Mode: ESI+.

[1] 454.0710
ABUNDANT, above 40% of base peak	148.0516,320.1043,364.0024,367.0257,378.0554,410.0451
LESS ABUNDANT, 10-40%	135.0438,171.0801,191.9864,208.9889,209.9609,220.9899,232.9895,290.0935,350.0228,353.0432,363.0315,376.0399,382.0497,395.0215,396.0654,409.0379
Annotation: Likely metal adduct ion. Confidence 0.69. Eluted at 515 s.

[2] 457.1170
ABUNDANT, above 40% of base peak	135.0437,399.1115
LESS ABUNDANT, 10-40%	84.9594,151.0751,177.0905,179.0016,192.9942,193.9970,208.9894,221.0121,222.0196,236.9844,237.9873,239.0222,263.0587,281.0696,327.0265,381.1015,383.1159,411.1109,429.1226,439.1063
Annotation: Likely metal adduct ion. Confidence 0.59. Eluted at 516 s.

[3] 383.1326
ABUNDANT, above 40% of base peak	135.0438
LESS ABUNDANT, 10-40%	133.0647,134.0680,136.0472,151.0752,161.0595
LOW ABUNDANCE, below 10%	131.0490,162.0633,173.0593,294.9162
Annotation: Low-mass fragments fit 151.0752 C9H11O2+. Tentative formulas, best first: C17H20N4NaO5+ 0.12. Eluted at 516 s.

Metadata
Organism: Piper nigrum
Study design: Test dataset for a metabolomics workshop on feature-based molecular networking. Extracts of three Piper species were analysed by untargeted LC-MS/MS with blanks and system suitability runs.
Method: Orbitrap ID-X, LC-MS/MS
Dataset: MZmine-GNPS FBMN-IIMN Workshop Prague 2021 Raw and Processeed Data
